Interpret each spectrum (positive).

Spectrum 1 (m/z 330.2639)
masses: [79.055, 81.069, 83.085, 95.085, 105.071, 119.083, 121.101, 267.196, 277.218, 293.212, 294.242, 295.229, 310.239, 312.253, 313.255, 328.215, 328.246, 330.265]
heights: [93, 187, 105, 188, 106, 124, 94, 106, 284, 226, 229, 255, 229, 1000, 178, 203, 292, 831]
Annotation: Ion formula C18H36NO4+; adduct and structure open. RT 2.9 min.

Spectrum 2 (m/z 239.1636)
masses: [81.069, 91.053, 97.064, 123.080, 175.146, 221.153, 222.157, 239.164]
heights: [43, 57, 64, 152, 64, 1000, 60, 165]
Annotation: Likely formula C14H22O3 ([M+H]+, ion C14H23O3+). RT 3.1 min.
Fragment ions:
239.164 precursor
221.153 C14H21O2+ (loss of H2O)
123.080 C8H11O+
97.064 C6H9O+
91.053 C7H7+

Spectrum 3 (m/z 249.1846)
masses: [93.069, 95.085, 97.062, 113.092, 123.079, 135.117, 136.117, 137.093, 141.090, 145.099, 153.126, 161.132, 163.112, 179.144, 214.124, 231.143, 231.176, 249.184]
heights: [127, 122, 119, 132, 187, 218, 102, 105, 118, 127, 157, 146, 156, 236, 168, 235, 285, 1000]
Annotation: Ion formula C16H25O2+; adduct and structure open. RT 3.0 min.

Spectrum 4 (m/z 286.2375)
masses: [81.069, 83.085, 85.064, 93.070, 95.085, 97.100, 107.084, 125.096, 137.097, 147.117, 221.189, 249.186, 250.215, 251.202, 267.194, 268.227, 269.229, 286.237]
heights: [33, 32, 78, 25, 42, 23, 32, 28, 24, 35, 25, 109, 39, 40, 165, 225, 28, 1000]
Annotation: Likely formula C16H31NO3 ([M+H]+, ion C16H32NO3+). RT 3.0 min.
Fragment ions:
286.237 precursor
268.227 C16H30NO2+ (loss of H2O)
250.215 C16H28NO+ (loss of 2 H2O)
221.189 C15H25O+ (loss of CH7NO2)
147.117 C11H15+
137.097 C9H13O+
125.096 C8H13O+
107.084 C8H11+
95.085 C7H11+
93.070 C7H9+
85.064 C5H9O+
83.085 C6H11+
81.069 C6H9+

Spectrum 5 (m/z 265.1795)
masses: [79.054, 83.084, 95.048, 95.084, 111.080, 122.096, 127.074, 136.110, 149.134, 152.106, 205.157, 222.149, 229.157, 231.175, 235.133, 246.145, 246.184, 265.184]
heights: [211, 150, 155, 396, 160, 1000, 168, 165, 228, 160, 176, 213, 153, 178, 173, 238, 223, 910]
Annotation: Tentative composition C16H25O3+. RT 2.9 min.

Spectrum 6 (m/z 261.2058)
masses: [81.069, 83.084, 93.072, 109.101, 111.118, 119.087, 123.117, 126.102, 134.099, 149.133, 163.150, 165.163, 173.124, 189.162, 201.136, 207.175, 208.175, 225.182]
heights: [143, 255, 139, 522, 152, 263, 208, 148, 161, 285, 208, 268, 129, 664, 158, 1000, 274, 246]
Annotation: Tentative composition C14H29O4+. RT 2.9 min.

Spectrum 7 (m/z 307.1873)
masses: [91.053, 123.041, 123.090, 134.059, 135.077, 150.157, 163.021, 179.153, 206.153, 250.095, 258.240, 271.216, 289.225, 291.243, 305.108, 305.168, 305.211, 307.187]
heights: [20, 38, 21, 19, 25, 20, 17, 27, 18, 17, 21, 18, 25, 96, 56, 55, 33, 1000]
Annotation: Tentative composition C16H28NaO4+. A better scan would help confirm this. RT 3.2 min.

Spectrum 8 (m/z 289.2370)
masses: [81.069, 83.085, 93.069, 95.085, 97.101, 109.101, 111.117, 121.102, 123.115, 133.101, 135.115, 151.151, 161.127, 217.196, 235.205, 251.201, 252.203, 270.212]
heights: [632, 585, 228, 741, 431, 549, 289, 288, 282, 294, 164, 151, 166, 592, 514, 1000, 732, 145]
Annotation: Ion formula C16H33O4+; adduct and structure open. RT 3.1 min.

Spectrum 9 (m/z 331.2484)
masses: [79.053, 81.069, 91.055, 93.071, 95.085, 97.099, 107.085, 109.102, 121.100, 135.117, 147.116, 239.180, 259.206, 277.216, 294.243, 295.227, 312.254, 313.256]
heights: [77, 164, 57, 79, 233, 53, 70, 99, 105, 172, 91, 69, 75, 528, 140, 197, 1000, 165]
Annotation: Tentative composition C18H35O5+. RT 2.9 min.
Fragment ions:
295.227 C18H31O3+ (loss of 2 H2O)
277.216 C18H29O2+ (loss of 3 H2O)
259.206 C18H27O+ (loss of H8O4)
147.116 C11H15+
135.117 C10H15+
121.100 C9H13+
109.102 C8H13+
107.085 C8H11+
95.085 C7H11+
93.071 C7H9+
91.055 C7H7+
81.069 C6H9+
79.053 C6H7+

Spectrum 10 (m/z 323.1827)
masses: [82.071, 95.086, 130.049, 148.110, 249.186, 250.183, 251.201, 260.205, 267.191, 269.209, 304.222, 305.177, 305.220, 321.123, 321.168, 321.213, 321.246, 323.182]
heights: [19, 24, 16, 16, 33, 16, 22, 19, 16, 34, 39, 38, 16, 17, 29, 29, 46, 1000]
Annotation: Tentative composition C16H28NaO5+. Another ion of the same compound would help confirm this. RT 2.9 min.

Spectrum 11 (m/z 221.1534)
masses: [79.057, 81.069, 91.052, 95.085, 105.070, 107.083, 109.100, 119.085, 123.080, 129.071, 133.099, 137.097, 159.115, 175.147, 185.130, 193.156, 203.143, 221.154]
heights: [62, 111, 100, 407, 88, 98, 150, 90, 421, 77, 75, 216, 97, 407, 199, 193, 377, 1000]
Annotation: Ion formula C14H21O2+; adduct and structure open. A better scan would help confirm this. RT 3.1 min.
Fragment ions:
221.154 precursor
203.143 C14H19O+ (loss of H2O)
175.147 C13H19+ (loss of CH2O2)
123.080 C8H11O+ (loss of C6H10O)
119.085 C9H11+
109.100 C8H13+
105.070 C8H9+
95.085 C7H11+
81.069 C6H9+

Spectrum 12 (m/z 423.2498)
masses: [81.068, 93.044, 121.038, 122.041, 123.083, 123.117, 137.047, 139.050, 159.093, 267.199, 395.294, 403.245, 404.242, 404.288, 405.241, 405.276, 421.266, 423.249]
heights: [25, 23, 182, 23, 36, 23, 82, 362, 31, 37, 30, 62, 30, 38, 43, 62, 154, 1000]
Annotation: By mass alone: 139.050 C6H7N2O2+, 123.117 C9H15+, 93.044 C5H5N2+. RT 2.9 min.

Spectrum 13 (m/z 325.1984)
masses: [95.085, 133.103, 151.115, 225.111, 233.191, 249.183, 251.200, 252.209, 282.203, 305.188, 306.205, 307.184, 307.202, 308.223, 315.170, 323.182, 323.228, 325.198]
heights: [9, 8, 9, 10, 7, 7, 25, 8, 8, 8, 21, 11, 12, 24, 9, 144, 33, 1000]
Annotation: Tentative composition C16H30NaO5+. RT 2.9 min.

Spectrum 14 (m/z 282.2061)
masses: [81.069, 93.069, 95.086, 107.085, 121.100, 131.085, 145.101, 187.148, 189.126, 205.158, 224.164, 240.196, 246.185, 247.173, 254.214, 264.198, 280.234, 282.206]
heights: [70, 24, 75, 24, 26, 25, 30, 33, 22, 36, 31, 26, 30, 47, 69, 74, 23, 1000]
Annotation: Tentative composition C16H28NO3+. RT 3.0 min.

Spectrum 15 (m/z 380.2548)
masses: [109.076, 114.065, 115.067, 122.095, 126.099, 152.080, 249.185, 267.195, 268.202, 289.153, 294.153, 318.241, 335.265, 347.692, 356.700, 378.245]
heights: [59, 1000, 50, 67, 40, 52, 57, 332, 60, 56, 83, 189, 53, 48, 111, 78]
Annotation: Candidate ion formulas, none certain: C20H34N3O4+, score 0.35. By mass alone: 114.065 C4H8N3O+, 109.076 C6H9N2+. RT 2.9 min.

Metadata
Species: Homo sapiens
Acquired on: maXis
Study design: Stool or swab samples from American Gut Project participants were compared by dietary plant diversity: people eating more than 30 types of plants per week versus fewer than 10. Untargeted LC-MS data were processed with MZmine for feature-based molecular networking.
This injection: treatment: diet with more than 30 types of plants; method: maXis QTOF LC-MS
Data set: American Gut Project - Subset of High vs Low Plant Eaters - MZmine Processing for FBMN
Tags: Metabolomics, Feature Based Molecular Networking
